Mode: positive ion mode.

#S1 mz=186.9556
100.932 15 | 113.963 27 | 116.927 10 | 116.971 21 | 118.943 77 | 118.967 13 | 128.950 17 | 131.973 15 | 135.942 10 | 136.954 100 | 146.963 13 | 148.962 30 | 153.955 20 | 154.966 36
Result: Likely inorganic or metal-containing ion. Estimated probability 0.80. Observed at 1.0 min.

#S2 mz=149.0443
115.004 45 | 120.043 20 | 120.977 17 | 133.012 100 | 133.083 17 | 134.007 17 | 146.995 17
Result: C5H9O5+; most likely C5H8O5 as [M+H]+. No structure assigned. This scan alone may not settle the call. Estimated probability 0.71. Observed at 3.1 min.
Peak formulas, by exact mass: 115.004 C4H3O4+ (CH6O lost); 133.012 C4H5O5+ (CH4 lost)
Chance of each structure for C5H8O5 [M+H]+: Ribono-1,4-lactone, O=C1OC(CO)C(O)C1O: 27%; something else: 73%

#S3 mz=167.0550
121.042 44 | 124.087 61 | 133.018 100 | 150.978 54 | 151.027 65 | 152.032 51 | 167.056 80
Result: The ion is C5H11O6+. This scan alone may not settle the call. Some main peaks are unassigned, so the spectrum may be mixed. Observed at 3.1 min.

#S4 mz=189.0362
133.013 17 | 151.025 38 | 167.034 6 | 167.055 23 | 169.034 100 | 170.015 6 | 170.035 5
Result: Ion formula probably C5H10NaO6+. This ion alone may not settle the call. Some main peaks are unassigned, so the spectrum may be mixed. Observed at 3.1 min.

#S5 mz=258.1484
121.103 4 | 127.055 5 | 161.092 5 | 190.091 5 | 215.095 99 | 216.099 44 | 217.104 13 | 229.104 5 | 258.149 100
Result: Ion formula probably C16H20NO2+. This scan alone may not settle the call. Estimated probability 0.67. Observed at 4.0 min.
Peak formulas, by exact mass: 127.055 C10H7+; 215.095 C13H13NO2+•; 258.149 C16H20NO2+ (precursor)

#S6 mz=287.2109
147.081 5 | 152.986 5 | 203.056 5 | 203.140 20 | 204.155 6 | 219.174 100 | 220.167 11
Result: Tentative formulas, best first: C18H27N2O+ (score 0.09, explains 26%). Observed at 4.5 min.

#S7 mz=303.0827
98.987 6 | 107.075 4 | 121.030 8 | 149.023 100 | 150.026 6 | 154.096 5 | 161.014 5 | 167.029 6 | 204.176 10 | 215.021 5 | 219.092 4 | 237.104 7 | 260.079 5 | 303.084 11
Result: Ion formula probably C14H16NaO6+. This scan alone may not settle the call. Estimated probability 0.69. Observed at 4.7 min.
Peak formulas, by exact mass: 149.023 C8H5O3+; 303.084 C14H16NaO6+ (precursor)

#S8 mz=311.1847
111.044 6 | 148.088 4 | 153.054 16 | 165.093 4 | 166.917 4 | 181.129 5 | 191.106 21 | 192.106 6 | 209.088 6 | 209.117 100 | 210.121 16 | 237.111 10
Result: Tentative formulas, best first: C17H27O5+ (score 0.37, explains 41%). Fragments with one fitting formula: 111.044 C6H7O2+. Observed at 5.1 min.

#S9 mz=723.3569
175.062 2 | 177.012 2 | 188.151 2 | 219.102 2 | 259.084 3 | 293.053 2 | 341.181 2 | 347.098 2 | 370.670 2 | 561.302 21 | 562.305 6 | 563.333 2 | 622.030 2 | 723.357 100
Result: Ion formula probably C35H56NaO14+. Estimated probability 0.56. Observed at 5.5 min.
Peak formulas, by exact mass: 219.102 C13H15O3+; 341.181 C14H29O9+; 347.098 C14H19O10+; 561.302 C29H46NaO9+; 723.357 C35H56NaO14+ (precursor)

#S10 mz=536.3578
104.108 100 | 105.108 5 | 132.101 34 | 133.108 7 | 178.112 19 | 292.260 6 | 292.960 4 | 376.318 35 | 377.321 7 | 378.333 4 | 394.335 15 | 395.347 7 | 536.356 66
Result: Likely LDGCC 20:5, CCC=CCC=CCC=CCC=CCC=CCCCC(=O)OCC(O)COC(OCC[N+](C)(C)C)C(=O)[O-] or a close isomer (C30H49NO7, [M+H]+). Estimated probability 0.76. Observed at 5.7 min.
Peak formulas, by exact mass: 104.108 C5H14NO+; 132.101 C6H14NO2+; 536.356 C30H50NO7+ (precursor)
Chance of each structure for C30H49NO7 [M+H]+: LDGCC 20:5, CCC=CCC=CCC=CCC=CCC=CCCCC(=O)OCC(O)COC(OCC[N+](C)(C)C)C(=O)[O-]: 37%; something else: 63%

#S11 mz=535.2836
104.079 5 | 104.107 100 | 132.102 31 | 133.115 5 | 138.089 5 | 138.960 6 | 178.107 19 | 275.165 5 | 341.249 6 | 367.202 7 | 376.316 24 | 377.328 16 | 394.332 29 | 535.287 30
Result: Fragments with one fitting formula: 132.102 C6H14NO2+, 104.107 C5H14NO+. Commonly read as 104.107 (choline), though other structures fit. Observed at 5.7 min.

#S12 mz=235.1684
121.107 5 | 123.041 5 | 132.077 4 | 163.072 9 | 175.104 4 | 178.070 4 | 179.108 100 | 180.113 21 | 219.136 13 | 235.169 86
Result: [M+H]+ of C15H22O2; best candidate, uncertain: 3,5-Ditert-butyl-4-hydroxybenzaldehyde, CC(C)(C)c1cc(C=O)cc(C(C)(C)C)c1O. This scan alone may not settle the call. Estimated probability 0.66. Observed at 6.0 min.
Peak formulas, by exact mass: 179.108 C11H15O2+ (C4H8 lost); 235.169 C15H23O2+ (precursor)
Chance of each structure for C15H22O2 [M+H]+: 3,5-Ditert-butyl-4-hydroxybenzaldehyde, CC(C)(C)c1cc(C=O)cc(C(C)(C)C)c1O: 66%; 3,5-Di-tert-butylsalicylaldehyde, CC(C)(C)c1cc(C=O)c(O)c(C(C)(C)C)c1: 17%; something else: 17%

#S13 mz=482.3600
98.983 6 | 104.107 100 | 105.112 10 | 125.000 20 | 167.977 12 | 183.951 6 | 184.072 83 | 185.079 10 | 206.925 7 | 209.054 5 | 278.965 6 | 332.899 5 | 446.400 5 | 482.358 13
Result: Likely the lipid LPC O-16:0 (C24H52NO6P, [M+H]+). This scan alone may not settle the call. Estimated probability 0.70. Observed at 6.2 min.
Peak formulas, by exact mass: 104.107 C5H14NO+; 125.000 C2H6O4P+; 482.358 C24H53NO6P+ (precursor)

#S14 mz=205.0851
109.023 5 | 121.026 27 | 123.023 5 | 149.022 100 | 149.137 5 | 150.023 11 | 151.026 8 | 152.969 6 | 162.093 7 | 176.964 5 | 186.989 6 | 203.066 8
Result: Ion formula probably C12H13O3+. This scan alone may not settle the call. Some main peaks are unassigned, so the spectrum may be mixed. Observed at 6.4 min.

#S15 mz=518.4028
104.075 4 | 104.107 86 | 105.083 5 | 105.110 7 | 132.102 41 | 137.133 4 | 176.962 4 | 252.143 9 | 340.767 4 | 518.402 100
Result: Tentative formulas, best first: C32H56NO2S+ (score 0.19, explains 34%). Fragments with one fitting formula: 104.107 C5H14NO+. Commonly read as 104.107 (choline), though other structures fit. Observed at 6.8 min.

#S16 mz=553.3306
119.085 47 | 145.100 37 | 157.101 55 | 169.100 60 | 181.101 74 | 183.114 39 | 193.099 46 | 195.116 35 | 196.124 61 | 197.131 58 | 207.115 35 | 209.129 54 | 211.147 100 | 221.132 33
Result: Fragments with one fitting formula: 157.101 C12H13+, 119.085 C9H11+. Observed at 7.0 min.

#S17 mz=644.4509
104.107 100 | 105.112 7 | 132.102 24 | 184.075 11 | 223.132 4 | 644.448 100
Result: Fragments with one fitting formula: 132.102 C6H14NO2+, 104.107 C5H14NO+. Commonly read as 104.107 (choline), though other structures fit. Observed at 7.0 min.

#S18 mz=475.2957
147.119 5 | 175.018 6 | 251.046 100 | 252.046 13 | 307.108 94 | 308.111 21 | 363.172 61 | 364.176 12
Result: C28H44O4P+; most likely C28H43O4P as [M+H]+. No structure assigned. Likely class: Organic phosphoric acids and derivatives. This scan alone may not settle the call. Estimated probability 0.83. Observed at 7.1 min.
Peak formulas, by exact mass: 251.046 C12H12O4P+; 363.172 C20H28O4P+
Chance of each structure for C28H43O4P [M+H]+: bis(2,4-ditert-butylphenyl) hydrogen phosphate, CC(C)(C)c1ccc(OP(=O)(O)Oc2ccc(C(C)(C)C)cc2C(C)(C)C)c(C(C)(C)C)c1: 47%; something else: 53%

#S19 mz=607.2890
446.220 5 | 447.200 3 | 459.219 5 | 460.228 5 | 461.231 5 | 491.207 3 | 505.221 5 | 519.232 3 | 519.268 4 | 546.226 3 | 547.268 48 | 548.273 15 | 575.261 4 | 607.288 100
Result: Ion formula probably C33H44NaO9+. Estimated probability 0.59. Observed at 8.2 min.
Peak formulas, by exact mass: 461.231 C27H34NaO5+; 547.268 C31H40NaO7+ (C2H4O2 lost); 575.261 C32H40NaO8+ (CH4O lost); 607.288 C33H44NaO9+ (precursor)

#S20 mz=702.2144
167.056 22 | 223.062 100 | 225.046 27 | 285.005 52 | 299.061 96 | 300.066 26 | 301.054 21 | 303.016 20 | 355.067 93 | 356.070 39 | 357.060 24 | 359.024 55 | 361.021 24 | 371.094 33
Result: Likely siloxane background ion. Estimated probability 0.95. Observed at 8.7 min.

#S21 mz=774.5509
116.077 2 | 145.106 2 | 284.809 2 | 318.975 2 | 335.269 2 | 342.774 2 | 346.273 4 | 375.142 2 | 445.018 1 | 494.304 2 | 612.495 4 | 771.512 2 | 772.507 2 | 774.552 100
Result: Ion formula probably C43H77NNaO9+. This scan alone may not settle the call. Observed at 8.8 min.

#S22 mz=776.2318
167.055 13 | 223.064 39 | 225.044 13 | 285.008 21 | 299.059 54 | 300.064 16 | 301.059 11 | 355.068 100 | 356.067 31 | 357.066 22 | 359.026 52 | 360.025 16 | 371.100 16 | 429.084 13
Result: Likely siloxane background ion. Estimated probability 0.95. Observed at 9.0 min.

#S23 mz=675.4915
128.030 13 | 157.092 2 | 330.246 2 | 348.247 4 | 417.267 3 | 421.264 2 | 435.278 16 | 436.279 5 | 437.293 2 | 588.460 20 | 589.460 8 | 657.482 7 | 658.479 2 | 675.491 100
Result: The ion is C37H68N2NaO7+. This scan alone may not settle the call. Observed at 9.1 min.

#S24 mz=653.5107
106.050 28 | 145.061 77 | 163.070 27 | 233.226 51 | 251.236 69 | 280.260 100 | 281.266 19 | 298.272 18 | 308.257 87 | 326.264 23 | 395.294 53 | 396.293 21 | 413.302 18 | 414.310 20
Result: The ion is C37H69N2O7+. This scan alone may not settle the call. Observed at 9.1 min.

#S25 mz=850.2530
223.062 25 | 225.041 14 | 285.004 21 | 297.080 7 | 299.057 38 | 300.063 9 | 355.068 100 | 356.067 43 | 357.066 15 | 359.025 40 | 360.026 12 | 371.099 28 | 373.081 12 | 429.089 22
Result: Likely siloxane background ion. Estimated probability 0.95. Observed at 9.4 min.

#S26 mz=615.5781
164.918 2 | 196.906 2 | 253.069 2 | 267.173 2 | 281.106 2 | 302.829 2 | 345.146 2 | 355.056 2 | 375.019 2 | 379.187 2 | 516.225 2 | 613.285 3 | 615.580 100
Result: Ion formula probably C38H76N2NaO2+. This ion alone may not settle the call. Observed at 9.6 min.

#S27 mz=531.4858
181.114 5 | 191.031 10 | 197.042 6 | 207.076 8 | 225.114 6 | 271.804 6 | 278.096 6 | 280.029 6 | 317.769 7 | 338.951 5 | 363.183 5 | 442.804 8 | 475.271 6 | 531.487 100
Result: The ion is C32H64N2NaO2+. This ion alone may not settle the call. Observed at 9.7 min.

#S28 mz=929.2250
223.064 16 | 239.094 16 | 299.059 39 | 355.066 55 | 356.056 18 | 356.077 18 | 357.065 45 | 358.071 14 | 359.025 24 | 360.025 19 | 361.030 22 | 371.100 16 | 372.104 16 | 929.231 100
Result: Likely siloxane background ion. Estimated probability 0.95. Observed at 9.9 min.

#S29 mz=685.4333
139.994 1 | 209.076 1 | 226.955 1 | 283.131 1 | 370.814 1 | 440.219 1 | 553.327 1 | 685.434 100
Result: Ion formula probably C42H63NaO4P+. This ion alone may not settle the call. Observed at 10.2 min.

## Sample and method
Organism listed for the study: Coral
Mass spectrometer: Q Exactive
Study: Coral Organelles
Keywords: Coral, non-targted metabolomics
